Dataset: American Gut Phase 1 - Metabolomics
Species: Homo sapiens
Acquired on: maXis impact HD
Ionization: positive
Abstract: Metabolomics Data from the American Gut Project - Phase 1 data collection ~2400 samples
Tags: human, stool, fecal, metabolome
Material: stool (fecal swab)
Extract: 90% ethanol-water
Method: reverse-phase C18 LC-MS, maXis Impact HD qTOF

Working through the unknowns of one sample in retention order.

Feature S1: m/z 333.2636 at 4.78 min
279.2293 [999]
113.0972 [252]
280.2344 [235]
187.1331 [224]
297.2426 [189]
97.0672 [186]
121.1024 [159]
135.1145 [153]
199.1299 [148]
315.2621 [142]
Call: Best ion formula, uncertain: C18H37O5+.

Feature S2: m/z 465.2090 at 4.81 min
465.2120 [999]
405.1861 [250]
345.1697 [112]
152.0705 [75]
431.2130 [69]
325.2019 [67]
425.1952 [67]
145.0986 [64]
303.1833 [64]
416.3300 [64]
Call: Mass differences fit C2H4O2 to 405.1861. Fragments with one fitting formula: 152.0705 C8H10NO2+.

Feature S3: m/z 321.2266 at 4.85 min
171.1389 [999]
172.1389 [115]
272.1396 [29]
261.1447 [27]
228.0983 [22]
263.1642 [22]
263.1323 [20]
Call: The ion is C16H33O6+. This scan alone may not settle the call.

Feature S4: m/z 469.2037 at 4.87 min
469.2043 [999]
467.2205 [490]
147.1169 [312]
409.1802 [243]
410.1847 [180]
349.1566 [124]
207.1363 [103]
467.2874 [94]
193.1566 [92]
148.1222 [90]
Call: Best ion formula, uncertain: C21H34NaO10+. This scan alone may not settle the call.

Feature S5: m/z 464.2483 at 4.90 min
147.1168 [999] = C11H15+
119.0857 [223] = C9H11+
385.2235 [189] = C20H33O7+ (CH5NO3 lost)
387.2015 [140] = C19H31O8+ (C2H7NO2 lost)
270.1977 [123] = C19H26O+•
117.0684 [117]
145.1075 [110]
407.2039 [108]
325.2004 [99] = C18H29O5+
91.0547 [87] = C7H7+
Call: Likely formula C21H34O10 ([M+NH4]+, ion C21H38NO10+). This scan alone may not settle the call.

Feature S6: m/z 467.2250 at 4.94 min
171.1376 [999] = C10H19O2+
467.2266 [319] = C22H36NaO9+ (precursor)
453.3087 [222]
147.1177 [69]
407.2010 [48] = C20H32NaO7+ (C2H4O2 lost)
409.1817 [46] = C19H30NaO8+ (C3H6O lost)
89.0592 [46] = C4H9O2+
187.1484 [41] = C14H19+
347.1866 [39]
172.1432 [38]
Call: Best ion formula, uncertain: C22H36NaO9+. This scan alone may not settle the call.

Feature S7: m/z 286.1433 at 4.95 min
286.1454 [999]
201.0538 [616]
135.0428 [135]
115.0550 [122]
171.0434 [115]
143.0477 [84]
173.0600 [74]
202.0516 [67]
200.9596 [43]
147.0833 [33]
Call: Ranked ion formulas (unconfirmed): C17H20NO3+ 0.91. If right, neutral C17H19NO3, [M+H]+. If C17H20NO3+: fragment formulas: 201.0538 C12H9O3+, 173.0600 C11H9O2+, 171.0434 C11H7O2+, 135.0428 C8H7O2+, 115.0550 C9H7+. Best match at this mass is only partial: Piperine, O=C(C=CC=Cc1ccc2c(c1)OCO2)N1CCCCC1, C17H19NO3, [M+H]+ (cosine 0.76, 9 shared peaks).

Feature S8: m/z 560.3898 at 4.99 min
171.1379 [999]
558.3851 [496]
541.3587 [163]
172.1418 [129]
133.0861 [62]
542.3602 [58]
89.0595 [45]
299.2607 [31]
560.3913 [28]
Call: Fragments with one fitting formula: 171.1379 C10H19O2+, 133.0861 C6H13O3+.

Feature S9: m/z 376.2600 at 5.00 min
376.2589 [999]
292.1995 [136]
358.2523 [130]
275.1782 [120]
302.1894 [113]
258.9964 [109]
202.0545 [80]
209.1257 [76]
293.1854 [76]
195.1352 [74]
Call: Best ion formula, uncertain: C21H34N3O3+. This spectrum alone may not be enough to confirm it.

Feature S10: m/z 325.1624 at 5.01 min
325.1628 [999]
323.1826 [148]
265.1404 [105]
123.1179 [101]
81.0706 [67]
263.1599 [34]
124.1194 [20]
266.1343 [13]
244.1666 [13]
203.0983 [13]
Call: Best ion formula, uncertain: C15H26NaO6+. This scan alone may not settle the call.

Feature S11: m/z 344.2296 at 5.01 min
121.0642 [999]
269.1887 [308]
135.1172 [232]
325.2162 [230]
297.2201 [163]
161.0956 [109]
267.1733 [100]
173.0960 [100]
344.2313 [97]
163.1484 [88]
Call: Fragments with one fitting formula: 163.1484 C12H19+, 135.1172 C10H15+.

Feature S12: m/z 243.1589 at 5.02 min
123.1160 [999] = C9H15+
81.0698 [294] = C6H9+
124.1180 [138]
201.1448 [111]
243.1565 [94] = C13H23O4+ (precursor)
97.1013 [87] = C7H13+
107.0616 [84]
83.0873 [82]
182.1689 [82]
145.0781 [70]
Call: Likely formula C13H22O4 ([M+H]+, ion C13H23O4+). This scan alone may not settle the call.

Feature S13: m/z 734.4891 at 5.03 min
734.4871 [999] = C34H72NO15+ (precursor)
171.1387 [947] = C10H19O2+
343.2298 [166] = C25H29N+•
343.1321 [137]
133.0851 [131] = C6H13O3+
717.4638 [128] = C34H69O15+ (NH3 lost)
172.1445 [94]
89.0596 [88] = C4H9O2+
120.9650 [82]
325.2006 [71] = C18H29O5+
Call: Tentatively CCCCCCCC(=O)OCCOCCOCCOCCOCCOCCOCCOCCOCCOCCOCCOCCOCCO (C34H68O15, [M+NH4]+). This scan alone may not settle the call.
Structure candidates for C34H68O15 [M+NH4]+, most likely first: 0.57 CCCCCCCC(=O)OCCOCCOCCOCCOCCOCCOCCOCCOCCOCCOCCOCCOCCO; 0.03 CCCCC(CC)C(=O)OCCOCCOCCOCCOCCOCCOCCOCCOCCOCCOCCOCCOCCO; 0.40 none of these

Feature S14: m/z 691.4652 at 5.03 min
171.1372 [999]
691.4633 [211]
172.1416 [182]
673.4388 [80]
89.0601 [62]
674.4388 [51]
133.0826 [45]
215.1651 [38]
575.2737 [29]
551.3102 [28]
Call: Best ion formula, uncertain: C32H68NO14+. The selected precursor is its M+1 isotope peak.

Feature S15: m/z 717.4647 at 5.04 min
171.1382 [999] = C10H19O2+
717.4614 [192] = C34H69O15+ (precursor)
133.0868 [108]
309.1980 [67]
172.1395 [60]
177.1067 [58]
303.2141 [57] = C16H31O5+
207.1086 [50]
671.2734 [49]
638.6385 [45]
Call: Best ion formula, uncertain: C34H69O15+. This scan alone may not settle the call.
Structure candidates for C34H68O15 [M+H]+, most likely first: 0.10 CCCCC(CC)C(=O)OCCOCCOCCOCCOCCOCCOCCOCCOCCOCCOCCOCCOCCO; 0.09 CCCCCCCC(=O)OCCOCCOCCOCCOCCOCCOCCOCCOCCOCCOCCOCCOCCO; 0.81 none of these
